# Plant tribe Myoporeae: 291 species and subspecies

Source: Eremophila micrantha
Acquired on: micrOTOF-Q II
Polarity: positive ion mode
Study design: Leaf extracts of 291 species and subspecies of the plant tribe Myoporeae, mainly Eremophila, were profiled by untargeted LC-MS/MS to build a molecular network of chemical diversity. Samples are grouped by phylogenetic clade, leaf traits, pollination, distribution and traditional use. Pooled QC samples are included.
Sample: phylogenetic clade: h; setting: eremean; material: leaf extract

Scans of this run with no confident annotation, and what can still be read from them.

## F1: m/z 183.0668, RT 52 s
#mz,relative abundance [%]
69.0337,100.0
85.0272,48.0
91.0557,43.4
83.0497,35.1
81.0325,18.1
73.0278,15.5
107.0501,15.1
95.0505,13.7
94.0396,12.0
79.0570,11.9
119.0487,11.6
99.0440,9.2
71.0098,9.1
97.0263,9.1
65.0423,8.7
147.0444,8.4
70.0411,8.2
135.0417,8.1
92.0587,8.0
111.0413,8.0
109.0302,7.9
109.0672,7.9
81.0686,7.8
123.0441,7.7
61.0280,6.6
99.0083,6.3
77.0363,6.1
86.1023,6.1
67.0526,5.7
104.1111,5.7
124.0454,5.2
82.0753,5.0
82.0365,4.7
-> Ion formula probably C9H11O4+.
Fragment ions: 61.0280 = C2H5O2+ | 67.0526 = C5H7+ | 69.0337 = C4H5O+ | 73.0278 = C3H5O2+ | 81.0325 = C5H5O+ | 81.0686 = C6H9+ | 83.0497 = C5H7O+ | 85.0272 = C4H5O2+ loss of C5H6O2 | 91.0557 = C7H7+ loss of C2H4O4 | 95.0505 = C6H7O+ loss of C3H4O3 | 99.0083 = C4H3O3+ loss of C5H8O | 99.0440 = C5H7O2+ loss of C4H4O2 | 107.0501 = C7H7O+ loss of C2H4O3 | 109.0302 = C6H5O2+ loss of C3H6O2 | 119.0487 = C8H7O+ loss of CH2O2 + H2O | 123.0441 = C7H7O2+ loss of C2H4O2 | 147.0444 = C9H7O2+ loss of 2 H2O

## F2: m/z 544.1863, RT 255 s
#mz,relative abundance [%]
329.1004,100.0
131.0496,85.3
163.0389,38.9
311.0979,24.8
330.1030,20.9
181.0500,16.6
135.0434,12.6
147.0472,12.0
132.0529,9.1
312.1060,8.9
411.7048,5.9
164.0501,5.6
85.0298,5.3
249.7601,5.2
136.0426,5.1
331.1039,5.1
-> Ion formula probably C27H30NO11+.
Fragment ions: 85.0298 = C4H5O2+ | 131.0496 = C9H7O+ | 135.0434 = C8H7O2+ | 163.0389 = C9H7O3+ | 181.0500 = C9H9O4+ | 311.0979 = C11H19O10+ | 312.1060 = C14H18NO7+ | 329.1004 = C18H17O6+

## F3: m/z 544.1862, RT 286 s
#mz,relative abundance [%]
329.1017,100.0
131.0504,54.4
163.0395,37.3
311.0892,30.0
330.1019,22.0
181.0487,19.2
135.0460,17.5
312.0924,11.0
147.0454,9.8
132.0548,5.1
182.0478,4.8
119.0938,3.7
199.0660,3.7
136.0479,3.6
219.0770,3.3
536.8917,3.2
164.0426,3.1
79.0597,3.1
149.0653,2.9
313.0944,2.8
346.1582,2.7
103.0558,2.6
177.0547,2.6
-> Ion formula probably C27H30NO11+.
Fragment ions: 131.0504 = C9H7O+ | 147.0454 = C9H7O2+ | 163.0395 = C9H7O3+ | 181.0487 = C9H9O4+ | 311.0892 = C18H15O5+ | 329.1017 = C18H17O6+ | 330.1019 = C10H20NO11+

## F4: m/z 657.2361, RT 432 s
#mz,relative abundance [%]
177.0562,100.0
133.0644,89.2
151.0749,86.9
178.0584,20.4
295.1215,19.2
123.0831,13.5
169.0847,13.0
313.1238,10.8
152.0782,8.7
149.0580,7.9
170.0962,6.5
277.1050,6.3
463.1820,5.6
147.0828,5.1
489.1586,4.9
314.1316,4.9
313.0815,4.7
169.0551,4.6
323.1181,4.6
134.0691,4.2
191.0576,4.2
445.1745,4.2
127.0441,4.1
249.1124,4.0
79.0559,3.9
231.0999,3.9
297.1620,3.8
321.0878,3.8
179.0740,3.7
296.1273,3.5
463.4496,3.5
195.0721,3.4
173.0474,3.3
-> C30H41O16+; most likely C30H40O16 as [M+H]+. No structure assigned.
Fragment ions: 133.0644 = C9H9O+ | 149.0580 = C9H9O2+ | 151.0749 = C9H11O2+ | 169.0847 = C9H13O3+ | 177.0562 = C10H9O3+ | 249.1124 = C14H17O4+ | 277.1050 = C15H17O5+ | 313.1238 = C22H17O2+ | 445.1745 = C20H29O11+ | 463.1820 = C20H31O12+ | 489.1586 = C21H29O13+

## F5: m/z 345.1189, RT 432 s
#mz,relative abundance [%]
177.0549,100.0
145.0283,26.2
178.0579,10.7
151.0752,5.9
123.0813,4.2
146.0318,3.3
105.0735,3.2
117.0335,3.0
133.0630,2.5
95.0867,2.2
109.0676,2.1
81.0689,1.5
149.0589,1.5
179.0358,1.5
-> Ion formula probably C15H21O9+.
Fragment ions: 123.0813 = C8H11O+ | 145.0283 = C9H5O2+ | 151.0752 = C9H11O2+ | 177.0549 = C10H9O3+
Candidates for C15H20O9 [M+H]+, with the chance of each: COc1cc(C=CC(=O)OC(O)C(O)C(O)C(O)CO)ccc1O (in silico), p=0.17 | none of these, p=0.83

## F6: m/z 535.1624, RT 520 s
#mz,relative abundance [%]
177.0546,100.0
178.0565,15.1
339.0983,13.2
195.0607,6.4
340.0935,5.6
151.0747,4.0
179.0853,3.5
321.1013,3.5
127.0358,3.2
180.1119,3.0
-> C22H31O15+; most likely C22H30O15 as [M+H]+. No structure assigned.
Fragment ions: 151.0747 = C9H11O2+ | 177.0546 = C10H9O3+
Candidates for C22H30O15 [M+H]+, with the chance of each: COc1ccc(C=CC(=O)OCC2OC(OCC(O)C(O)C(O)C(O)C(=O)O)C(O)C(O)C2O)cc1O (in silico), p=0.13 | none of these, p=0.87

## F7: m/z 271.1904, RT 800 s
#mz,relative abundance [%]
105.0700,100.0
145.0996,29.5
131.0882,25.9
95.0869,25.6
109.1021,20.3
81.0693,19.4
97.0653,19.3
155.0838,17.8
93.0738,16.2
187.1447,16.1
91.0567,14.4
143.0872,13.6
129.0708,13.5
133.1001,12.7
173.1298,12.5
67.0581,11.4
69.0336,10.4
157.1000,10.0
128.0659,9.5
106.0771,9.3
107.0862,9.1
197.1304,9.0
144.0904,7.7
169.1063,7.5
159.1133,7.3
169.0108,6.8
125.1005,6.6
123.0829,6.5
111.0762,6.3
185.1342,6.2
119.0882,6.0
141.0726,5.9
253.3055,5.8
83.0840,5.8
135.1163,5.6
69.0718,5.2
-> Ion formula probably C15H27O4+.
Fragment ions: 69.0336 = C4H5O+ | 81.0693 = C6H9+ | 83.0840 = C6H11+ | 95.0869 = C7H11+ | 97.0653 = C6H9O+ | 105.0700 = C8H9+ | 107.0862 = C8H11+ | 109.1021 = C8H13+ | 129.0708 = C10H9+ | 133.1001 = C10H13+ | 135.1163 = C10H15+ | 143.0872 = C11H11+ | 145.0996 = C11H13+ | 155.0838 = C12H11+ | 157.1000 = C12H13+ | 185.1342 = C14H17+ loss of CH10O4

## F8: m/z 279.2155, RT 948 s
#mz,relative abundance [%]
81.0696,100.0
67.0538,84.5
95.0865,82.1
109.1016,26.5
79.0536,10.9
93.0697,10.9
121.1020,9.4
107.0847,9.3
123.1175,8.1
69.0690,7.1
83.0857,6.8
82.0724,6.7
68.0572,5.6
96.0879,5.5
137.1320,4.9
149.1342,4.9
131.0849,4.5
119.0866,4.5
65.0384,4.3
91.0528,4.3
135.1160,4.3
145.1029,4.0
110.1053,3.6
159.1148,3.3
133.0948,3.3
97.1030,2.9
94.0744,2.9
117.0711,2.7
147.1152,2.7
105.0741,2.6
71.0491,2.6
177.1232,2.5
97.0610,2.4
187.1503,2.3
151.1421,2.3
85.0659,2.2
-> Ion formula probably C14H31O5+. This spectrum alone may not be enough to confirm it.
Fragment ions: 65.0384 = C5H5+ | 67.0538 = C5H7+ | 69.0690 = C5H9+ | 79.0536 = C6H7+ | 81.0696 = C6H9+ | 83.0857 = C6H11+ | 91.0528 = C7H7+ | 93.0697 = C7H9+ | 95.0865 = C7H11+ | 107.0847 = C8H11+ | 109.1016 = C8H13+ | 119.0866 = C9H11+ | 121.1020 = C9H13+ | 123.1175 = C9H15+ | 131.0849 = C10H11+ | 135.1160 = C10H15+ | 137.1320 = C10H17+ | 149.1342 = C11H17+

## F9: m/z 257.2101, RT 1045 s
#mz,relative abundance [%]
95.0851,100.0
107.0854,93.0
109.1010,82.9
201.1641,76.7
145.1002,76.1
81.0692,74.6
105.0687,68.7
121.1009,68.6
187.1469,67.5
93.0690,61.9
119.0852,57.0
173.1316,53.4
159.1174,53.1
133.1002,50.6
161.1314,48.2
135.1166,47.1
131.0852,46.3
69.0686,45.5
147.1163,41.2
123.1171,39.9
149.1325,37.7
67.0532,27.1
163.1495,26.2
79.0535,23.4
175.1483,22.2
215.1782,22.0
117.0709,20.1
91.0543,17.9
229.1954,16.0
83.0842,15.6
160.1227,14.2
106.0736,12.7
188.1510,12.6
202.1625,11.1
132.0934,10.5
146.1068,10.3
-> Ion formula probably C15H29O3+. A better scan would help confirm this.
Fragment ions: 67.0532 = C5H7+ | 69.0686 = C5H9+ | 79.0535 = C6H7+ | 81.0692 = C6H9+ | 83.0842 = C6H11+ | 91.0543 = C7H7+ | 93.0690 = C7H9+ | 95.0851 = C7H11+ | 105.0687 = C8H9+ | 107.0854 = C8H11+ | 109.1010 = C8H13+ | 117.0709 = C9H9+ | 119.0852 = C9H11+ | 121.1009 = C9H13+ | 123.1171 = C9H15+ | 131.0852 = C10H11+ | 133.1002 = C10H13+ | 135.1166 = C10H15+ | 159.1174 = C12H15+ loss of C3H14O3 | 161.1314 = C12H17+ loss of C3H12O3 | 163.1495 = C12H19+ loss of C3H10O3 | 173.1316 = C13H17+ loss of C2H12O3 | 175.1483 = C13H19+ loss of C2H10O3 | 187.1469 = C14H19+ loss of CH10O3
